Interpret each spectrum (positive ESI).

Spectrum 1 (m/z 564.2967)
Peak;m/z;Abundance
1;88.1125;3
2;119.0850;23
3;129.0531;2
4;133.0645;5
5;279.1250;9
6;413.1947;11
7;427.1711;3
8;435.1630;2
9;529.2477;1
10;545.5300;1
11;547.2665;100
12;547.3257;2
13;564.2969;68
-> Best ion formula, uncertain: C33H42NO7+. It comes off at 1.5 min.
Assigned peaks: 564.2969: precursor; 547.2665: C33H39O7+ (NH3 lost); 413.1947: C24H29O6+; 133.0645: C9H9O+; 119.0850: C9H11+

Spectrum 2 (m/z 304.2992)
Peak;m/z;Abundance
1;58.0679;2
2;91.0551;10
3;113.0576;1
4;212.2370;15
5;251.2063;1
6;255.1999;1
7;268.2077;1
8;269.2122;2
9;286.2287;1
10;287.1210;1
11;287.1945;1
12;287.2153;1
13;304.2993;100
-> The ion is C21H38N+. Likely class: Benzene and substituted derivatives. A better scan would help confirm this. It comes off at 0.8 min.
Assigned peaks: 304.2993: precursor; 212.2370: C14H30N+ (C7H8 lost); 91.0551: C7H7+

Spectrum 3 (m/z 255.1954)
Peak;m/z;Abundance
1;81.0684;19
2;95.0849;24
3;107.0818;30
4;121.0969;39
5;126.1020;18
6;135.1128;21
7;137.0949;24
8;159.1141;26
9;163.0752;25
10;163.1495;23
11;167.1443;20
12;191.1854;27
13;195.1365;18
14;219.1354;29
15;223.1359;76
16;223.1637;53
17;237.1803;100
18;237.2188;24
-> Low-mass fragments fit 95.0849 C7H11+. Formula: undetermined. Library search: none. It comes off at 0.6 min.

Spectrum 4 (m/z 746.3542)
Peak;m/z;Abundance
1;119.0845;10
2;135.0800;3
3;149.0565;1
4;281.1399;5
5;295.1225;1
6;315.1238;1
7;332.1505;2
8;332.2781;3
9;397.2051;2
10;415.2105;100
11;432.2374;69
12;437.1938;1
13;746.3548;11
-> Low-mass fragments fit 119.0845 C9H11+. Formula candidates: C42H52NO11+ 0.40. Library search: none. It comes off at 0.7 min.

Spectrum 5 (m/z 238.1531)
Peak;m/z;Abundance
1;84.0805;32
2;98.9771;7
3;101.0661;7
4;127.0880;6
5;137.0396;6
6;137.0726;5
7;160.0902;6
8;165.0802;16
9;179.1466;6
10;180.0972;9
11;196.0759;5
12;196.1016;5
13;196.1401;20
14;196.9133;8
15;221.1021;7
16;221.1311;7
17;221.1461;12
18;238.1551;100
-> Low-mass fragments fit 84.0805 C5H10N+. Possible markers: 84.0805 (lysine or pipecolate immonium). Formula: undetermined. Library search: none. It comes off at 0.1 min.

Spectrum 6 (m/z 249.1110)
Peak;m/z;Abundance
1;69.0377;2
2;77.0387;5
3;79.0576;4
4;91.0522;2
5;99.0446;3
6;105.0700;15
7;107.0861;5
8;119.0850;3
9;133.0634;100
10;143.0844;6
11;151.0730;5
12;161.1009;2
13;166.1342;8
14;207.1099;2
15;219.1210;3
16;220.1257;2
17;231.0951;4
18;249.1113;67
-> Low-mass fragments fit 105.0700 C8H9+, 77.0387 C6H5+. Formula: undetermined. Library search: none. It comes off at 1.2 min.

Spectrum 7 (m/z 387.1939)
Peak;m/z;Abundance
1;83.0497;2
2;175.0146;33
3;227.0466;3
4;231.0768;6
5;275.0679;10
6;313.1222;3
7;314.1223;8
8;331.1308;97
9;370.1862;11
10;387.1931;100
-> Precursor loses C4H8 to 331.1308. Formula candidates: C19H32O6P+ 0.42. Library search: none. It comes off at 0.7 min.

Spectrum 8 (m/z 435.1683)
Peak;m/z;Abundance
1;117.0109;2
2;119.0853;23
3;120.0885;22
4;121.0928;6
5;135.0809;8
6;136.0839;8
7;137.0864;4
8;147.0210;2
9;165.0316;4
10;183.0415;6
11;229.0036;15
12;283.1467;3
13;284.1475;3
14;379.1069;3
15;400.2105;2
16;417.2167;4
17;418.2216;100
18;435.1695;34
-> Low-mass fragments fit 135.0809 C9H11O+, 119.0853 C9H11+. Formula: undetermined. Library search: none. It comes off at 0.6 min.

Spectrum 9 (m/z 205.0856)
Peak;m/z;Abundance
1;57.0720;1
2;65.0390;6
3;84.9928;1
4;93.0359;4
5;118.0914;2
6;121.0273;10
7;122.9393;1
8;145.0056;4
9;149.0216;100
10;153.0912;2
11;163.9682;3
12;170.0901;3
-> The ion is C12H13O3+. A better scan would help confirm this. Some main peaks are unassigned, so the spectrum may be mixed. It comes off at 0.1 min.

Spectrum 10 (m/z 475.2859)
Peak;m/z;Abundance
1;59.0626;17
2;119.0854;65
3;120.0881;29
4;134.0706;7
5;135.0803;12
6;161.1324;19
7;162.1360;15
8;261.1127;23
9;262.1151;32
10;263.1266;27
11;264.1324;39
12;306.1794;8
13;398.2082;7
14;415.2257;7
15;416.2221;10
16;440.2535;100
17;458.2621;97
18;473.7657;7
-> Low-mass fragments fit 161.1324 C12H17+, 135.0803 C9H11O+, 134.0706 C7H8N3+, 119.0854 C9H11+. Formula: undetermined. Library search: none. It comes off at 0.9 min.

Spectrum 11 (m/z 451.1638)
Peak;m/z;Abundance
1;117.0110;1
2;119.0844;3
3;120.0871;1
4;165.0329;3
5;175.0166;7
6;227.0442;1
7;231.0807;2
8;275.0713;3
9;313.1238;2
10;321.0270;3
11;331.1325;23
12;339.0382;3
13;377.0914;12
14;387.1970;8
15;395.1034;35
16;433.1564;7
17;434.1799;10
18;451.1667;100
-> Formula candidates: C28H23N2O4+ 0.28. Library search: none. It comes off at 0.9 min.

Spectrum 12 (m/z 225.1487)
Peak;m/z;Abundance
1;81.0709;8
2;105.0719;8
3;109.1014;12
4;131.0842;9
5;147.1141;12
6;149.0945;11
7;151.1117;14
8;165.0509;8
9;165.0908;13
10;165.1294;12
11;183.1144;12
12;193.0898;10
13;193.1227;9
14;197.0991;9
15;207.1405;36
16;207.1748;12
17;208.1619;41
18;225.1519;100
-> Precursor loses CH4O to 193.1227. Low-mass fragments fit 151.1117 C10H15O+, 109.1014 C8H13+. Formula: undetermined. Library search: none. It comes off at 0.5 min.

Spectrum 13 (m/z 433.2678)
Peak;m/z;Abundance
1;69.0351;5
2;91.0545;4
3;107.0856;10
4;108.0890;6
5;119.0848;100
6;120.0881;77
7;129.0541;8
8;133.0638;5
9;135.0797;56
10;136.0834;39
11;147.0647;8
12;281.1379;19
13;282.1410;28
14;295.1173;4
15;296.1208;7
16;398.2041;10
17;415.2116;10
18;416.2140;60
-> Low-mass fragments fit 119.0848 C9H11+, 107.0856 C8H11+. Formula: undetermined. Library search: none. It comes off at 0.7 min.

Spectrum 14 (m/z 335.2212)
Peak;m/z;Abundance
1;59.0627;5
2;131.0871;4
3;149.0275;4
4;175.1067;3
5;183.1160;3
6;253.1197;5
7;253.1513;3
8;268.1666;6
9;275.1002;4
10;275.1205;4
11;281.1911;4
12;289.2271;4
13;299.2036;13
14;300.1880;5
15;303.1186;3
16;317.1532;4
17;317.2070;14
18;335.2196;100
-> Best ion formula, uncertain: C20H31O4+. It comes off at 0.4 min.

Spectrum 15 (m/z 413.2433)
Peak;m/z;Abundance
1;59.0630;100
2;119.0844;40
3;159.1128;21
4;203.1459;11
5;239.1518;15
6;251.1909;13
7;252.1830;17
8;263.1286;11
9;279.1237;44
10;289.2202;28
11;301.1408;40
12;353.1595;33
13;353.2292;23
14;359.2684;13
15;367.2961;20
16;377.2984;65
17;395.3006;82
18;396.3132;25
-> Precursor loses C6H10O5 to 251.1909. Low-mass fragments fit 159.1128 C7H15N2O2+. Formula: undetermined. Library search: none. It comes off at 1.5 min.

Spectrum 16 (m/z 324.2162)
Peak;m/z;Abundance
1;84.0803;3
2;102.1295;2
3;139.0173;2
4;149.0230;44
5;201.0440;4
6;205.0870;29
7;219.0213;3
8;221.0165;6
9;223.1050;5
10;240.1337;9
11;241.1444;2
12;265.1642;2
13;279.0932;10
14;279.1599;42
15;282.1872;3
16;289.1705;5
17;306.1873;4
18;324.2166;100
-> The ion is C18H30NO4+. A better scan would help confirm this. It comes off at 0.1 min.
Assigned peaks: 324.2166: precursor; 279.1599: C16H23O4+ (C2H7N lost); 241.1444: C13H21O4+ (C5H9N lost); 149.0230: C8H5O3+; 84.0803: C5H10N+

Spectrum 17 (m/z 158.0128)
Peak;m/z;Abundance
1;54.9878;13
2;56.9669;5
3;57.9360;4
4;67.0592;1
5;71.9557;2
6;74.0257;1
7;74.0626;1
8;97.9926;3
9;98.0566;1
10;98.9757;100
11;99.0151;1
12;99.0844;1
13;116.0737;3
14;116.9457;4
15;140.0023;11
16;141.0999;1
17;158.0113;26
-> Reads as inorganic or metal-containing ion. It comes off at 0.3 min.

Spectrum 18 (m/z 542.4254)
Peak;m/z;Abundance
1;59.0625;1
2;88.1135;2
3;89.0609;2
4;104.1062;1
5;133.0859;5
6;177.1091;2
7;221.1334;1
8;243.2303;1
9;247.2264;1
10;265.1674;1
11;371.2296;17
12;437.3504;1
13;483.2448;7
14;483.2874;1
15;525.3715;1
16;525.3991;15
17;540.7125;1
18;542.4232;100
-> Precursor loses NH3 to 525.3991. Low-mass fragments fit 133.0859 C6H13O3+, 104.1062 C5H14NO+. Possible markers: 133.0859 (polyethylene glycol unit). Formula: undetermined. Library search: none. It comes off at 1.3 min.

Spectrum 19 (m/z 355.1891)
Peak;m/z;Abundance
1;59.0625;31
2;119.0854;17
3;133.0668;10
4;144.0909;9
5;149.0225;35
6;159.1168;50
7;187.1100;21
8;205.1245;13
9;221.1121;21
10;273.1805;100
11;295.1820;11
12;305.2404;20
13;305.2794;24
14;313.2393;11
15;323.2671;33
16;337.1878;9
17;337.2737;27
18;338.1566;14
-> Best ion formula, uncertain: C20H28NaO4+. It comes off at 1.5 min.

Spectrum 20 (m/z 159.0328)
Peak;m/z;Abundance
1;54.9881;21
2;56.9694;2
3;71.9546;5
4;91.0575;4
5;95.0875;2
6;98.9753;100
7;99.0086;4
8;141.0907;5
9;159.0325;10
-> Reads as inorganic or metal-containing ion. It comes off at 0.1 min.

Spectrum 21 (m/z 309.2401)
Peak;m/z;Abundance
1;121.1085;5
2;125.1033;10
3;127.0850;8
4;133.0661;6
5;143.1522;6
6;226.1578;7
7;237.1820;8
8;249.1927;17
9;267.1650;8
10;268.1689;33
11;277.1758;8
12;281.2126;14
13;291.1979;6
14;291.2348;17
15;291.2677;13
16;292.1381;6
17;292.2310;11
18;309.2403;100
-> Formula: undetermined. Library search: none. It comes off at 1.5 min.

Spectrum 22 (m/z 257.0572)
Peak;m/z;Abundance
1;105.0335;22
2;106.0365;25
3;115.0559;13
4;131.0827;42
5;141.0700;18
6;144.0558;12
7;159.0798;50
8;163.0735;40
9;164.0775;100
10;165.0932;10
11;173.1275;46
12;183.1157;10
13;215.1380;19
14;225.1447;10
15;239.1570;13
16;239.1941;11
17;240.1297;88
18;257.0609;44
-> Precursor loses H3PO4 to 159.0798. Formula: undetermined. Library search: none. It comes off at 0.5 min.

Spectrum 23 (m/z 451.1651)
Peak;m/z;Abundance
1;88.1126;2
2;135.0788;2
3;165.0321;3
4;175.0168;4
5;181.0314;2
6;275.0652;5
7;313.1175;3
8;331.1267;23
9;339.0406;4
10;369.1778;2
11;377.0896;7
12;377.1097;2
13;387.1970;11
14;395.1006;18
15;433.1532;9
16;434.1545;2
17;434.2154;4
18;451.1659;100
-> Precursor loses H2O to 433.1532, C4H8 to 395.1006. Low-mass fragments fit 88.1126 C5H14N+. Formula: undetermined. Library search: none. It comes off at 0.5 min.

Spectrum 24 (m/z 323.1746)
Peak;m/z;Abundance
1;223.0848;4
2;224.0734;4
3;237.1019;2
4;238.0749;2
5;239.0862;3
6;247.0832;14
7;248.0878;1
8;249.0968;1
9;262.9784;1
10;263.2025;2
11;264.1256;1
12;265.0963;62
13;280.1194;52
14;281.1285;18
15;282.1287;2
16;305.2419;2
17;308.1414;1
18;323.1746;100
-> Formula candidates: C20H23N2O2+ 0.20. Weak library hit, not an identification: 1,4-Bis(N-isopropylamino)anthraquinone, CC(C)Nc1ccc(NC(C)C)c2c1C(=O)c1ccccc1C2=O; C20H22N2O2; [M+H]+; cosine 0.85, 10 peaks. It comes off at 1.4 min.

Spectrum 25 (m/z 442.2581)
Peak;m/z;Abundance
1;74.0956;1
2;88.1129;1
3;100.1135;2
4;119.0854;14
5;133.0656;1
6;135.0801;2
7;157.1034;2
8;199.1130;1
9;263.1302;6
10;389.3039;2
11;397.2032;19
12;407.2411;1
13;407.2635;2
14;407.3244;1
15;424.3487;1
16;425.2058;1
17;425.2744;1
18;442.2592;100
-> Low-mass fragments fit 119.0854 C9H11+, 88.1129 C5H14N+, 74.0956 C4H12N+. Formula: undetermined. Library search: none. It comes off at 0.9 min.

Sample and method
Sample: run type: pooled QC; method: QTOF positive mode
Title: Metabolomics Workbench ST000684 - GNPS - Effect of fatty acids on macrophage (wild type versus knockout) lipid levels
